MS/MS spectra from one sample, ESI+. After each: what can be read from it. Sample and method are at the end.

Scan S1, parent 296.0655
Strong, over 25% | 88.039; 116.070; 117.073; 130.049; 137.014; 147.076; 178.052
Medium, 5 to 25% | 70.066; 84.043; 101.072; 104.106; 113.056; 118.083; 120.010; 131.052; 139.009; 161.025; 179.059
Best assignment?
Ion formula C8H20KNO6P+; adduct and structure open. This ion alone may not settle the call. Retention time: 16 s.
Fragment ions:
  84.043: C4H6NO+
  88.039: C3H6NO2+
  104.106: C5H14NO+
  116.070: C5H10NO2+
  130.049: C5H8NO3+

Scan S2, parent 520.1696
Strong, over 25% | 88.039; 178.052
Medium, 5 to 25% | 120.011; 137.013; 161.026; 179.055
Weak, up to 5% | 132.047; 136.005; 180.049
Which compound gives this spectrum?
Low-mass fragments fit 88.039 C3H6NO2+. Retention time: 17 s.

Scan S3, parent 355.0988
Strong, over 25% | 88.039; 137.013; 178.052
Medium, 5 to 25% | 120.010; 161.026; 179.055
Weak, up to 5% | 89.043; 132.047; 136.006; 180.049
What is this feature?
Tentatively 2-amino-3-prop-2-enylsulfinylpropanoic acid, C=CC[S+]([O-])CC(N)C(=O)O or a related isomer (C6H11NO3S, [2M+H]+). This ion alone may not settle the call. Retention time: 19 s.
Fragment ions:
  88.039: C3H6NO2+
  120.010: C3H6NO2S+
  132.047: C5H10NOS+
  161.026: C6H9O3S+
  178.052: C6H12NO3S+
  180.049: C5H10NO6+

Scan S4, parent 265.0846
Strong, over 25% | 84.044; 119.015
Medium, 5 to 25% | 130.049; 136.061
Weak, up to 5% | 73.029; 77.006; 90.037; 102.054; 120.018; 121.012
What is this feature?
Likely Glutamyl-S-methylcysteine, CSCC(NC(=O)CCC(N)C(=O)O)C(=O)O (C9H16N2O5S, [M+H]+). Class: Carboxylic acids and derivatives. Retention time: 22 s.
Ranked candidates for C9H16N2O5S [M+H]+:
  Glutamyl-S-methylcysteine, CSCC(NC(=O)CCC(N)C(=O)O)C(=O)O (71%)
  other (29%)
Fragment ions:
  84.044: C4H6NO+
  119.015: C4H7O2S+ (*C(CSC)C(=O)O)
  130.049: C5H8NO3+ (*C(=O)CCC(N)C(=O)O)
  136.061: C4H10NO4+

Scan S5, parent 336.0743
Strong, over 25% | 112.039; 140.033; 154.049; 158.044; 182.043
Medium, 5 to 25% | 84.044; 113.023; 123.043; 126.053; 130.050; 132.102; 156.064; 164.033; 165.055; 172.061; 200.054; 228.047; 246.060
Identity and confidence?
Low-mass fragments fit 140.033 C6H6NO3+, 132.102 C6H14NO2+, 130.050 C5H8NO3+, 113.023 C5H5O3+, 112.039 C5H6NO2+, 84.044 C4H6NO+. Retention time: 23 s.

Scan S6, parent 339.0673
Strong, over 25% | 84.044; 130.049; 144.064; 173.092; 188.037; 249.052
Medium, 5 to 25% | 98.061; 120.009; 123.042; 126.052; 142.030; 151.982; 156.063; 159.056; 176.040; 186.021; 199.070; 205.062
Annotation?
Low-mass fragments fit 144.064 C6H10NO3+, 130.049 C5H8NO3+, 84.044 C4H6NO+. Often a marker: 84.044 (glutamate or glutamine fragment); isomers are possible. Retention time: 29 s.

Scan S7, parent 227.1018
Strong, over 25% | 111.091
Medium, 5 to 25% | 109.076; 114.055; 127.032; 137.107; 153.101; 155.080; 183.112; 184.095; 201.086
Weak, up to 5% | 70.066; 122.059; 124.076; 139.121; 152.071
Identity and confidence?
Likely formula C10H14N2O4 ([M+H]+, ion C10H15N2O4+). Retention time: 29 s.
Fragment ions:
  109.076: C6H9N2+
  111.091: C6H11N2+
  114.055: C5H8NO2+
  122.059: C7H8NO+
  124.076: C7H10NO+
  137.107: C8H13N2+ (C2H2O4 lost)
  152.071: C8H10NO2+ (C2H5NO2 lost)
  153.101: C8H13N2O+ (C2H2O3 lost)
  155.080: C7H11N2O2+ (C3H4O2 lost)
  183.112: C9H15N2O2+ (CO2 lost)
  201.086: C8H13N2O4+ (C2H2 lost)

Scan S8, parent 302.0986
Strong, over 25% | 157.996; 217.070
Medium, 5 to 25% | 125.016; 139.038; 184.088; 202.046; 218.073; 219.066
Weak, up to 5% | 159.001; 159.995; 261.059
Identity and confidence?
Low-mass fragments fit 139.038 C7H7O3+. Tentative formulas, best first: C12H20N3O2S2+ (score 0.30, explains 79%). Retention time: 30 s.

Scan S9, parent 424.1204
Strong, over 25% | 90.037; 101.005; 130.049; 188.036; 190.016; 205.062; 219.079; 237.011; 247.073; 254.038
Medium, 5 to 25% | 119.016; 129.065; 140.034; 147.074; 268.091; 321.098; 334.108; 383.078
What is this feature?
Low-mass fragments fit 140.034 C6H6NO3+, 130.049 C5H8NO3+, 129.065 C5H9N2O2+. Retention time: 34 s.

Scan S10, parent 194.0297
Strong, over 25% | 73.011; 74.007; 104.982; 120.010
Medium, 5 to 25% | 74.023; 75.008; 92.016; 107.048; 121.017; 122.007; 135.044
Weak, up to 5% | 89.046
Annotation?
Ion formula probably C6H12NO2S2+. The call may need more than this one scan. Retention time: 41 s.
Ranked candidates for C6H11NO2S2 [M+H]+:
  s-allylmercaptocysteine, C=CCSSCC(N)C(=O)O (38%)
  C=C(C)SSCC(N)C(=O)O (in silico) (3%)
  other (59%)
Fragment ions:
  74.007: C2H4NS+
  74.023: C2H4NO2+
  92.016: C2H6NOS+
  104.982: C3H5S2+ (C3H7NO2 lost)
  120.010: C3H6NO2S+ (C3H6S lost)

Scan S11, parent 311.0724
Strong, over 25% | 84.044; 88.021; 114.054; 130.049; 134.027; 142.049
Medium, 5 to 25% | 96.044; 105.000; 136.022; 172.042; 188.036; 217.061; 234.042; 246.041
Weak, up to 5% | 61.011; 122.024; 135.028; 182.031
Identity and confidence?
Likely formula C10H18N2O5S2 ([M+H]+, ion C10H19N2O5S2+). Retention time: 44 s.
Ranked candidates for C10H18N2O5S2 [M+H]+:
  CSCSCC(NC(=O)CCC(N)C(=O)O)C(=O)O (in silico) (22%)
  other (78%)
Fragment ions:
  61.011: C2H5S+
  84.044: C4H6NO+
  88.021: C3H6NS+
  96.044: C5H6NO+
  105.000: C3H5O2S+
  114.054: C5H8NO2+
  130.049: C5H8NO3+
  134.027: C4H8NO2S+
  136.022: C7H6NS+
  142.049: C6H8NO3+
  172.042: C7H10NO2S+
  188.036: C7H10NO3S+
  234.042: C8H12NO5S+ (C2H7NS lost)
  246.041: C9H12NO5S+ (CH7NS lost)

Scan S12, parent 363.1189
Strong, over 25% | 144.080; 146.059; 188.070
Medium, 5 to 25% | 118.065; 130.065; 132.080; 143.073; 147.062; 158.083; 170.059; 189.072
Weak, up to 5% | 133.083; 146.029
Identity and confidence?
Low-mass fragments fit 144.080 C10H10N+, 132.080 C9H10N+, 130.065 C9H8N+, 118.065 C8H8N+. Retention time: 51 s.

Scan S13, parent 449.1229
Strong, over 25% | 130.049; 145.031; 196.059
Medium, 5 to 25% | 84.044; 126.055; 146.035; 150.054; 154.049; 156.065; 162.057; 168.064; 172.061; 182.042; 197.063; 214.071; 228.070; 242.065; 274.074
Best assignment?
Low-mass fragments fit 156.065 C7H10NO3+, 130.049 C5H8NO3+, 126.055 C6H8NO2+, 84.044 C4H6NO+. Retention time: 52 s.

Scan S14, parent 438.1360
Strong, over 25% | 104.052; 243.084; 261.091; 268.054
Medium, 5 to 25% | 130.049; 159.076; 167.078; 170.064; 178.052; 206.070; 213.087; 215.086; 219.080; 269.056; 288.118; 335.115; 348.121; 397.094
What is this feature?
Low-mass fragments fit 130.049 C5H8NO3+. Retention time: 53 s.

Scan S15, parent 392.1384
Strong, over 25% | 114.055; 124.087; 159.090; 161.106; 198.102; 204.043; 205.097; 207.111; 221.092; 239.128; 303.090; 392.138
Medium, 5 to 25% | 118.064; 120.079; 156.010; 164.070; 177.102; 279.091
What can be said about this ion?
Low-mass fragments fit 161.106 C10H13N2+, 159.090 C10H11N2+, 120.079 C8H10N+, 118.064 C8H8N+, 114.055 C5H8NO2+. Often a marker: 159.090 (tryptophan immonium), 120.079 (phenylalanine immonium); isomers are possible. Tentative formulas, best first: C17H22N5O4S+ (score 0.11, explains 97%). Retention time: 60 s.

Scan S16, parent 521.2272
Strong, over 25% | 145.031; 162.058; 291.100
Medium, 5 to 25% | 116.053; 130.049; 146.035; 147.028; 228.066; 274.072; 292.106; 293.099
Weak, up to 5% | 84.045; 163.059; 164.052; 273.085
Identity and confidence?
Low-mass fragments fit 130.049 C5H8NO3+. Tentative formulas, best first: C24H38N2NaO7S+ (score 0.11, explains 100%). Retention time: 66 s.

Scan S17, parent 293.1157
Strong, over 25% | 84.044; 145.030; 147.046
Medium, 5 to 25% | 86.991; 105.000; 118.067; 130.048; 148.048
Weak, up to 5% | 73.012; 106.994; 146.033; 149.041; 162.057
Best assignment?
Likely CCCSCC(NC(=O)CCC(N)C(=O)O)C(=O)O (C11H20N2O5S, [M+H]+). Retention time: 75 s.
Ranked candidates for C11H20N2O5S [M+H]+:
  CCCSCC(NC(=O)CCC(N)C(=O)O)C(=O)O (73%)
  other (27%)
Fragment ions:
  84.044: C4H6NO+
  105.000: C3H5O2S+
  118.067: C5H12NS+
  130.048: C5H8NO3+ (*C(=O)CCC(N)C(=O)O)
  145.030: C6H9O2S+
  147.046: C6H11O2S+ (*C(CSCCC)C(=O)O)
  149.041: C9H9S+

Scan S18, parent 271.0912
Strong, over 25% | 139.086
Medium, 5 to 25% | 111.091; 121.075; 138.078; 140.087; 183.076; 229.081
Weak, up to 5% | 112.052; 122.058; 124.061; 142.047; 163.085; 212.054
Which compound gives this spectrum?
Mass differences fit C2H2O to 229.081. Low-mass fragments fit 121.075 C7H9N2+, 111.091 C6H11N2+. Tentative formulas, best first: C11H15N2O6+ (score 0.37, explains 77%). Retention time: 95 s.

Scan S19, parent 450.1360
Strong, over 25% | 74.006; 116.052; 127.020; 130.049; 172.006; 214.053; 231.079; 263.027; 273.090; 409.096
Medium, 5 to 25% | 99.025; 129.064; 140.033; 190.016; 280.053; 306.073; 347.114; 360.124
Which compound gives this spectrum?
Tentatively CC=CSCC(NC(=O)CCC(N)C(=O)O)C(=O)NC(CS(=O)C=CC)C(=O)O or a related isomer (C17H27N3O7S2, [M+H]+). Retention time: 116 s.
Fragment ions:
  74.006: C2H4NS+
  99.025: C5H7S+
  116.052: C5H10NS+
  127.020: C6H7OS+
  130.049: C5H8NO3+
  140.033: C6H6NO3+
  172.006: C6H6NO3S+
  190.016: C6H8NO4S+
  214.053: C9H12NO3S+
  263.027: C9H13NO4S2+•
  273.090: C11H17N2O4S+
  306.073: C10H16N3O6S+
  347.114: C15H23O7S+
  409.096: C14H23N3O7S2+•

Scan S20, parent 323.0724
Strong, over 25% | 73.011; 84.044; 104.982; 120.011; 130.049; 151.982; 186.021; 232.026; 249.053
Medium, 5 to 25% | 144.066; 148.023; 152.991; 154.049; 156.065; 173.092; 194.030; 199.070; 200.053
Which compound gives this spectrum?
[M+H]+ of C11H18N2O5S2; best candidate, uncertain: gamma-glutamyl-S-allylmercaptocysteine, C=CCSSCC(NC(=O)CCC(N)C(=O)O)C(=O)O. Retention time: 152 s.
Ranked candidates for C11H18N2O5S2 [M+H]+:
  gamma-glutamyl-S-allylmercaptocysteine, C=CCSSCC(NC(=O)CCC(N)C(=O)O)C(=O)O (68%)
  other (32%)
Fragment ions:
  73.011: C3H5S+
  84.044: C4H6NO+
  120.011: C3H6NO2S+
  130.049: C5H8NO3+
  148.023: C4H6NO5+
  151.982: C3H6NO2S2+
  154.049: C7H8NO3+
  156.065: C7H10NO3+
  173.092: C7H13N2O3+
  186.021: C7H8NO3S+
  194.030: C6H12NO2S2+
  199.070: C8H11N2O4+
  232.026: C8H10NO5S+ (C3H9NS lost)
  249.053: C8H13N2O5S+ (C3H6S lost)

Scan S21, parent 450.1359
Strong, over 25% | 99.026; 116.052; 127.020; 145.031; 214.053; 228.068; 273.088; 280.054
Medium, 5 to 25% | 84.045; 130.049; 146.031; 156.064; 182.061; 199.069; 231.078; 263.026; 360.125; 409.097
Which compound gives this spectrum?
Tentatively CC=CSCC(NC(=O)CCC(N)C(=O)O)C(=O)NC(CS(=O)C=CC)C(=O)O or a related isomer (C17H27N3O7S2, [M+H]+). Retention time: 161 s.
Fragment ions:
  84.045: C4H6NO+
  99.026: C5H7S+
  116.052: C5H10NS+
  127.020: C6H7OS+
  130.049: C5H8NO3+
  145.031: C6H9O2S+
  156.064: C7H10NO3+
  199.069: C8H11N2O4+
  214.053: C9H12NO3S+
  228.068: C10H14NO3S+
  263.026: C9H13NO4S2+•
  273.088: C11H17N2O4S+
  409.097: C14H23N3O7S2+•

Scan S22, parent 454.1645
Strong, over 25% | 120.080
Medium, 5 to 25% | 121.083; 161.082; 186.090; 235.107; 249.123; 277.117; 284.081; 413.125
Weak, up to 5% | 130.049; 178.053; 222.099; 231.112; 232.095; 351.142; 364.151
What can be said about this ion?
Likely formula C20H27N3O7S ([M+H]+, ion C20H28N3O7S+). Class: Carboxylic acids and derivatives. Retention time: 178 s.
Ranked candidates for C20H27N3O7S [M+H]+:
  C=CC[S+]([O-])CC(NC(=O)C(Cc1ccccc1)NC(=O)CCC(N)C(=O)O)C(=O)O (in silico) (16%)
  other (84%)
Fragment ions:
  120.080: C8H10N+
  186.090: C12H12NO+
  235.107: C12H15N2O3+
  249.123: C13H17N2O3+
  277.117: C14H17N2O4+
  284.081: C12H16N2O4S+•
  351.142: C18H23O7+

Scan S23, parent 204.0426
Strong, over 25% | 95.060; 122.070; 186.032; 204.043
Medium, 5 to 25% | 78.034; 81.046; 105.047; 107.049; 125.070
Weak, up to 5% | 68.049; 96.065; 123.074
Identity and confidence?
Likely formula C6H9N3O3S ([M+H]+, ion C6H10N3O3S+). Retention time: 179 s.
Fragment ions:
  68.049: C4H6N+
  78.034: C5H4N+
  95.060: C5H7N2+
  105.047: C3H9N2S+ (C3HNO3 lost)
  122.070: C6H8N3+ (H2O3S lost)
  125.070: C6H9N2O+ (HNO2S lost)
  186.032: C6H8N3O2S+ (H2O lost)
  204.043: precursor

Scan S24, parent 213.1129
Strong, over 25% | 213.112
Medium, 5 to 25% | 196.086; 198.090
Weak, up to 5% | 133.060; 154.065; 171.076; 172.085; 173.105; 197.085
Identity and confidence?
Likely formula C12H12N4 ([M+H]+, ion C12H13N4+). A better scan would help confirm this. Retention time: 181 s.
Ranked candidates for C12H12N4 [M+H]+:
  Cc1cc2ncccc2c2nc(N)n(C)c12 (42%)
  other (58%)
Fragment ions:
  154.065: C11H8N+ (CH5N3 lost)
  196.086: C12H10N3+ (NH3 lost)
  198.090: C11H10N4+•
  213.112: precursor

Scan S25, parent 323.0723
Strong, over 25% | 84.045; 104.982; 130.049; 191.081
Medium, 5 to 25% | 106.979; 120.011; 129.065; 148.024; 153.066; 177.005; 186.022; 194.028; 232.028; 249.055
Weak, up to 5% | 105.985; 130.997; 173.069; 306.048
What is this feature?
Likely gamma-glutamyl-S-allylmercaptocysteine, C=CCSSCC(NC(=O)CCC(N)C(=O)O)C(=O)O (C11H18N2O5S2, [M+H]+). Class: Carboxylic acids and derivatives. Retention time: 192 s.
Ranked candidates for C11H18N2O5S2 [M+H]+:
  gamma-glutamyl-S-allylmercaptocysteine, C=CCSSCC(NC(=O)CCC(N)C(=O)O)C(=O)O (75%)
  other (25%)
Fragment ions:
  84.045: C4H6NO+
  106.979: C2H3O3S+
  120.011: C3H6NO2S+
  129.065: C5H9N2O2+
  130.049: C5H8NO3+ (*C(=O)CCC(N)C(=O)O)
  173.069: C10H9N2O+
  186.022: C7H8NO3S+
  191.081: C10H11N2O2+

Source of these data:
Source given for the study: food metagenome
Mass spectrometer: maXis
Sample: method: C18 reverse phase UHPLC, maXis Impact HD, ESI positive, LC-MS/MS; food source: plant; material: Red garlic Nubia; extract: ethanol-water (19:1)
Title: GFOP - Food - Italy - Italy plate1
